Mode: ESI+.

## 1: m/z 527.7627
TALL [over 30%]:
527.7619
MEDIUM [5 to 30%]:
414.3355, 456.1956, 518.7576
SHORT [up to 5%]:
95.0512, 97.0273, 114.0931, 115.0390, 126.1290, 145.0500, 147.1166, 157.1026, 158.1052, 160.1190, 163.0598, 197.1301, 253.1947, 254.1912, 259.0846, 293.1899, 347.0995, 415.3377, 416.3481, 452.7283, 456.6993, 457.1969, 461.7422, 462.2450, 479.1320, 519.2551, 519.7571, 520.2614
Neutral losses: C2H5NO2 to 452.7283. Fragments with one fitting formula: 126.1290 C8H16N+. No formula scored well. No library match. Retention time: 3.4 min.

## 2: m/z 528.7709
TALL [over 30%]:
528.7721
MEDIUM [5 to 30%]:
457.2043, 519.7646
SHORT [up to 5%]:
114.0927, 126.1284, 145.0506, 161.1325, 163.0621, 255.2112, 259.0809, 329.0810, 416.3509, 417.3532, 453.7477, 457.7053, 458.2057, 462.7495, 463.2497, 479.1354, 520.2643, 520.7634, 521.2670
Fragments with one fitting formula: 126.1284 C8H16N+, 114.0927 C6H12NO+. No formula scored well. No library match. Retention time: 3.5 min.

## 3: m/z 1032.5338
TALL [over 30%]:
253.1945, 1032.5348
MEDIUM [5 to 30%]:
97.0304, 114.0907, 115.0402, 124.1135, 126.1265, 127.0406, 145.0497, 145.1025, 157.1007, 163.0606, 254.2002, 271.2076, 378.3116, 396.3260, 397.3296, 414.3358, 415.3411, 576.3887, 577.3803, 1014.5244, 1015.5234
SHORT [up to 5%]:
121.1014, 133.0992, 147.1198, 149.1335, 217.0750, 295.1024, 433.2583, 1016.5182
Likely Dehydrotomatine, CC1CCC2(NC1)OC1CC3C4CC=C5CC(OC6OC(CO)C(OC7OC(CO)C(O)C(OC8OCC(O)C(O)C8O)C7OC7OC(CO)C(O)C(O)C7O)C(O)C6O)CCC5(C)C4CCC3(C)C1C2C or a close isomer (C50H81NO21, [M+H]+). (p = 0.75). Retention time: 3.4 min.
Peaks: 114.0907 C6H12NO+; 115.0402 C5H7O3+; 121.1014 C9H13+; 124.1135 C8H14N+; 126.1265 C8H16N+; 133.0992 C10H13+; 145.0497 C6H9O4+; 145.1025 C11H13+; 149.1335 C11H17+; 157.1007 C12H13+; 163.0606 C6H11O5+; 253.1945 C19H25+; 271.2076 C19H27O+; 295.1024 C11H19O9+; 396.3260 C27H42NO+; 414.3358 C27H44NO2+; 433.2583 C25H37O6+; 576.3887 C33H54NO7+; 1014.5244 C50H80NO20+ (loss of H2O); 1032.5348 C50H82NO21+ precursor
Chance of each structure for C50H81NO21 [M+H]+: Dehydrotomatine, CC1CCC2(NC1)OC1CC3C4CC=C5CC(OC6OC(CO)C(OC7OC(CO)C(O)C(OC8OCC(O)C(O)C8O)C7OC7OC(CO)C(O)C(O)C7O)C(O)C6O)CCC5(C)C4CCC3(C)C1C2C (44%); not listed (56%)

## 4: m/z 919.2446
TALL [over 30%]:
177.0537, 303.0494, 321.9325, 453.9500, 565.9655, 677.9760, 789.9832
Ion formula probably C42H47O23+. (p = 0.59). Retention time: 3.2 min.
Peaks: 177.0537 C10H9O3+; 303.0494 C15H11O7+

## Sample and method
Organisms in the study include: Blanks, Standards, Soil
Study design: Soil samples, solvent and system blanks, and retention time standard mixes supporting a 3D LC-MS imaging study of tomato and pepper plants. The runs are support data with no treatment comparison.
Preparation in this study: Extraction in 2:2:1 ethyl acetate:methanol:water, resuspended in 9:1 methanol:water with glycocholic acid; Agilent 1290 UHPLC C18 Kinetex column, Maxis QTOF, positive ESI, data-dependent MS/MS.
Title: 3D Nightshades Soils, Blanks, Standards
Keywords: Plants, Soil, Untargeted Metabolomics, Metabolomics
